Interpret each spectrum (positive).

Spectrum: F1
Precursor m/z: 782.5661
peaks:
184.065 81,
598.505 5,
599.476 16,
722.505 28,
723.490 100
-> Best ion formula, uncertain: C44H81NO8P+. A better scan would help confirm this. RT = 18.8 min

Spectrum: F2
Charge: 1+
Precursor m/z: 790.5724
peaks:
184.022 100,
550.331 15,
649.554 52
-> Best ion formula, uncertain: C46H81NO7P+. RT = 19.0 min

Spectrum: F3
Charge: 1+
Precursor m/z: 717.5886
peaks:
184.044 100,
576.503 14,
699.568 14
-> C40H82N2O6P+; most likely C40H81N2O6P as [M+H]+. No structure assigned. A better scan would help confirm this. Confidence 0.79. RT = 19.1 min

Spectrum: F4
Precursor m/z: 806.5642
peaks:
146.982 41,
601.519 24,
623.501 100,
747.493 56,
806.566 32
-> Likely the lipid PC 36:3 (C44H82NO8P, [M+Na]+). Confidence 0.83. RT = 19.3 min.
Fragment ions: 146.982 = C2H5NaO4P+; 601.519 = C39H69O4+; 747.493 = C41H73NaO8P+ loss of C3H9N; 806.566 = precursor

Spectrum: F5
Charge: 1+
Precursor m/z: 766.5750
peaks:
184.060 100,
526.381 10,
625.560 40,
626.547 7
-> Best ion formula, uncertain: C44H81NO7P+. A better scan would help confirm this. Confidence 0.87. RT = 19.4 min.
Fragment ions: 184.060 = C8H10NO4+

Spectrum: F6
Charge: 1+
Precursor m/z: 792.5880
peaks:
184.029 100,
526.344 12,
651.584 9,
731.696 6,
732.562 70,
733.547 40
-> Best ion formula, uncertain: C46H83NO7P+. RT = 19.7 min

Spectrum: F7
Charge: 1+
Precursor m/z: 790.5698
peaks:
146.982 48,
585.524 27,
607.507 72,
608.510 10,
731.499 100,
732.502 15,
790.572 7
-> C44H82NNaO7P+; most likely C44H82NO7P as [M+Na]+. No structure assigned. Confidence 0.74. RT = 19.8 min.
Fragment ions: 146.982 = C2H5NaO4P+; 585.524 = C39H69O3+; 731.499 = C41H73NaO7P+ loss of C3H9N; 790.572 = precursor

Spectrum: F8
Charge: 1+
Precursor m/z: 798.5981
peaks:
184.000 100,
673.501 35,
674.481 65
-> Best ion formula, uncertain: C45H85NO8P+. RT = 20.0 min.
Fragment ions: 184.000 = C3H7NO6P+

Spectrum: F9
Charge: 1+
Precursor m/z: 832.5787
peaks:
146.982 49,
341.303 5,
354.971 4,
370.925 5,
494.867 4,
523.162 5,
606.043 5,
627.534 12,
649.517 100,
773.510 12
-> Best ion formula, uncertain: C46H84NNaO8P+. Likely class: Glycerophospholipids. A better scan would help confirm this. Confidence 0.76. RT = 20.5 min.
Fragment ions: 146.982 = C2H5NaO4P+; 773.510 = C43H75NaO8P+ loss of C3H9N

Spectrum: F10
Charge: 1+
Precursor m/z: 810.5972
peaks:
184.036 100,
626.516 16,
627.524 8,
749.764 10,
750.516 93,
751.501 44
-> Best ion formula, uncertain: C46H85NO8P+. A better scan would help confirm this. RT = 20.6 min

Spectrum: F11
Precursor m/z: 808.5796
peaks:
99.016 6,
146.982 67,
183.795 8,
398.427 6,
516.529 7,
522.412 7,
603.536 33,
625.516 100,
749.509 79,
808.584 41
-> Best ion formula, uncertain: C44H84NNaO8P+. Likely class: Glycerophospholipids. Confidence 0.64. RT = 20.7 min.
Fragment ions: 146.982 = C2H5NaO4P+; 522.412 = C29H57NNaO5+; 603.536 = C39H71O4+; 749.509 = C41H75NaO8P+ loss of C3H9N; 808.584 = precursor

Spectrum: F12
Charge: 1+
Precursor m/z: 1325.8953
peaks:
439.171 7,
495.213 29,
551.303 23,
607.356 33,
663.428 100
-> Best ion formula, uncertain: C84H127O8P2+. This ion alone may not settle the call. Some main peaks are unassigned, so the spectrum may be mixed. RT = 20.9 min

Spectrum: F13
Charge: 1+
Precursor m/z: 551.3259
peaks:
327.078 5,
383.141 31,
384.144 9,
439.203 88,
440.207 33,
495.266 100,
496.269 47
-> C34H48O4P+; most likely C34H47O4P as [M+H]+. No structure assigned. A better scan would help confirm this. Confidence 0.70. RT = 20.9 min.
Fragment ions: 327.078 = C18H16O4P+; 383.141 = C22H24O4P+ loss of C12H24; 439.203 = C26H32O4P+ loss of C8H16; 495.266 = C30H40O4P+ loss of C4H8
Ranked candidates for C34H47O4P [M+H]+: bis(2,4-ditert-butylphenyl) phenyl phosphate, CC(C)(C)c1ccc(OP(=O)(Oc2ccccc2)Oc2ccc(C(C)(C)C)cc2C(C)(C)C)c(C(C)(C)C)c1: 0.17; something else: 0.83

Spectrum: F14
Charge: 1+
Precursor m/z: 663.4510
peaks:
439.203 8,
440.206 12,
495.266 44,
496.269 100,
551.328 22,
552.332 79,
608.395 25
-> [M+H]+ of C42H63O4P, probably Tris(2,4-di-tert-butylphenyl)phosphate, CC(C)(C)c1ccc(OP(=O)(Oc2ccc(C(C)(C)C)cc2C(C)(C)C)Oc2ccc(C(C)(C)C)cc2C(C)(C)C)c(C(C)(C)C)c1. RT = 21.0 min

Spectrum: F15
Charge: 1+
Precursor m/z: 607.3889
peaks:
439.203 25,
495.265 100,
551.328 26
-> C38H56O4P+; most likely C38H55O4P as [M+H]+. No structure assigned. Likely class: Organic phosphoric acids and derivatives. Confidence 0.88. RT = 21.0 min.
Fragment ions: 439.203 = C26H32O4P+ loss of C12H24; 495.265 = C30H40O4P+ loss of C8H16; 551.328 = C34H48O4P+ loss of C4H8
Ranked candidates for C38H55O4P [M+H]+: CC(C)(C)c1ccc(OP(=O)(Oc2ccc(C(C)(C)C)cc2C(C)(C)C)Oc2ccc(C(C)(C)C)cc2C(C)(C)C)cc1 (in silico): 0.16; (2-tert-butylphenyl) bis(2,4-ditert-butylphenyl) phosphate, CC(C)(C)c1ccc(OP(=O)(Oc2ccccc2C(C)(C)C)Oc2ccc(C(C)(C)C)cc2C(C)(C)C)c(C(C)(C)C)c1: 0.04; something else: 0.80

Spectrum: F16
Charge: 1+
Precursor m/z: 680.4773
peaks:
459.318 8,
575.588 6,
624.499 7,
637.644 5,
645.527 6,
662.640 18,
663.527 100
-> Best ion formula, uncertain: C42H67NO4P+. This ion alone may not settle the call. Some main peaks are unassigned, so the spectrum may be mixed. RT = 21.1 min

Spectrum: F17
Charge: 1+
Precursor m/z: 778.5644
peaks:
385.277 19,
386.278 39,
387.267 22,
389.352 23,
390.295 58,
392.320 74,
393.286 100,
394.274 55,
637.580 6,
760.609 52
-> Best ion formula, uncertain: C45H79NO7P+. The selected precursor is its M+2 isotope peak. Confidence 0.64. RT = 21.3 min

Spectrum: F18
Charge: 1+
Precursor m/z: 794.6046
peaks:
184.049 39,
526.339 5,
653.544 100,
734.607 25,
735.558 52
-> C46H85NO7P+; most likely C46H84NO7P as [M+H]+. No structure assigned. A better scan would help confirm this. Confidence 0.82. RT = 21.4 min.
Fragment ions: 735.558 = C43H78NO6P+•

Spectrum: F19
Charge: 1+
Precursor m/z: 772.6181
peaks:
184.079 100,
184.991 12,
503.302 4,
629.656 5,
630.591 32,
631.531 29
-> Best ion formula, uncertain: C44H87NO7P+. Some main peaks are unassigned, so the spectrum may be mixed. RT = 21.5 min

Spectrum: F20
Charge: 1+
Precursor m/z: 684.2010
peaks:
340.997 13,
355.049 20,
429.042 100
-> Likely siloxane background ion. A better scan would help confirm this. Confidence 0.93. RT = 21.5 min

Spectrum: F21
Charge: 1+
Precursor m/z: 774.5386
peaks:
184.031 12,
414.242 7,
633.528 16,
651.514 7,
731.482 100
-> Best ion formula, uncertain: C43H78NNaO7P+. A better scan would help confirm this. RT = 21.7 min

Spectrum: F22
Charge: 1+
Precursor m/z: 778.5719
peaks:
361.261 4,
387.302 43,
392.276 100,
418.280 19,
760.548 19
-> Best ion formula, uncertain: C45H81NO7P+. A better scan would help confirm this. RT = 21.7 min

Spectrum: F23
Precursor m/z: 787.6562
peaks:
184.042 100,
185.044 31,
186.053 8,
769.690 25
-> Best ion formula, uncertain: C45H90N2O6P+. The selected precursor is its M+2 isotope peak. RT = 21.8 min

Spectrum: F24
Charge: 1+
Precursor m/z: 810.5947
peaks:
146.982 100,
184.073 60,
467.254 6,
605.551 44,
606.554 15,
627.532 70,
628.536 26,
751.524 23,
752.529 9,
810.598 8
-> Composition C44H86NNaO8P+; not identified further. A better scan would help confirm this. Confidence 0.92. RT = 21.8 min.
Fragment ions: 146.982 = C2H5NaO4P+; 467.254 = C23H41NaO6P+; 605.551 = C39H73O4+; 627.532 = C39H72NaO4+ loss of C5H14NO4P; 751.524 = C41H77NaO8P+ loss of C3H9N; 810.598 = precursor

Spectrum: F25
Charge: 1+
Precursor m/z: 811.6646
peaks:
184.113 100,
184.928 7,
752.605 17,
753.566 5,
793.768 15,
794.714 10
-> C47H92N2O6P+; most likely C47H91N2O6P as [M+H]+. No structure assigned. A better scan would help confirm this. Confidence 0.77. RT = 21.9 min.
Fragment ions: 752.605 = C45H85O6P+•

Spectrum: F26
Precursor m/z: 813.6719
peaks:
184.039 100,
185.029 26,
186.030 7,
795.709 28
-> A weak lead: SM 42:3;O2, C47H91N2O6P, [M+H]+. The selected precursor is its M+2 isotope peak. Confidence 0.56. RT = 22.1 min

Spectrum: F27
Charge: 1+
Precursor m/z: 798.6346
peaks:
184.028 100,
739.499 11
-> Best ion formula, uncertain: C46H89NO7P+. A better scan would help confirm this. Confidence 0.77. RT = 22.1 min.
Fragment ions: 184.028 = C8H9O3P+•

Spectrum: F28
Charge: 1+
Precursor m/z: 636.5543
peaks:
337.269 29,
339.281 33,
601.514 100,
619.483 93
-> Composition C39H74NO5+; not identified further. Some main peaks are unassigned, so the spectrum may be mixed. RT = 22.2 min

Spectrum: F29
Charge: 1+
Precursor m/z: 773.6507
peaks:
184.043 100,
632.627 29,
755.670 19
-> Likely the lipid SM 39:1;O2 (C44H89N2O6P, [M+H]+). A better scan would help confirm this. Confidence 0.85. RT = 22.3 min

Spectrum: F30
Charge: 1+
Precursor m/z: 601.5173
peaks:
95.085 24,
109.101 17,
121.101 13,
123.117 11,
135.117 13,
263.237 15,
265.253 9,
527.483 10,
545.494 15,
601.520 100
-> Best ion formula, uncertain: C39H69O4+. Confidence 0.85. RT = 22.3 min.
Fragment ions: 95.085 = C7H11+; 109.101 = C8H13+; 121.101 = C9H13+; 123.117 = C9H15+; 135.117 = C10H15+; 263.237 = C18H31O+; 265.253 = C18H33O+; 527.483 = C36H63O2+ loss of C3H6O2; 545.494 = C36H65O3+ loss of C3H4O; 601.520 = precursor

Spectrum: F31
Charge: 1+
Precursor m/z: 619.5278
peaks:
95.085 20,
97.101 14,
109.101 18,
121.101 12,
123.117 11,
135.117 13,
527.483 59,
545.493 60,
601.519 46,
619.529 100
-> C39H71O5+; most likely C39H70O5 as [M+H]+. No structure assigned. Confidence 0.85. RT = 22.3 min.
Fragment ions: 95.085 = C7H11+; 97.101 = C7H13+; 109.101 = C8H13+; 121.101 = C9H13+; 123.117 = C9H15+; 135.117 = C10H15+; 527.483 = C36H63O2+ loss of C3H8O3; 545.493 = C36H65O3+ loss of C3H6O2; 601.519 = C39H69O4+ loss of H2O; 619.529 = precursor

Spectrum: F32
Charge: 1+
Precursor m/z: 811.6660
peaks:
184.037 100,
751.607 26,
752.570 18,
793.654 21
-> A weak lead: SM 42:3;O2, C47H91N2O6P, [M+H]+. A better scan would help confirm this. Confidence 0.67. RT = 22.3 min.
Fragment ions: 184.037 = C4H11NO5P+

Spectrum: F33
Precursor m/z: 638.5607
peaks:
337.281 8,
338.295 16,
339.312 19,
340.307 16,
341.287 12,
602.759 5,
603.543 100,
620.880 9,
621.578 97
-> Best ion formula, uncertain: C39H74NO5+. The selected precursor is its M+2 isotope peak. RT = 22.3 min

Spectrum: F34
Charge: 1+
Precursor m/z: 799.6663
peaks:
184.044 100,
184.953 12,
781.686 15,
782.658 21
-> Likely the lipid SM 41:2;O2 (C46H91N2O6P, [M+H]+). A better scan would help confirm this. Confidence 0.89. RT = 22.4 min

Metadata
Organism or sample type: Homo sapiens
Sample metadata: extract: modified Folch chloroform/methanol; material: plasma; method: LC-MS positive mode, Orbitrap Velos, CSH column
Dataset: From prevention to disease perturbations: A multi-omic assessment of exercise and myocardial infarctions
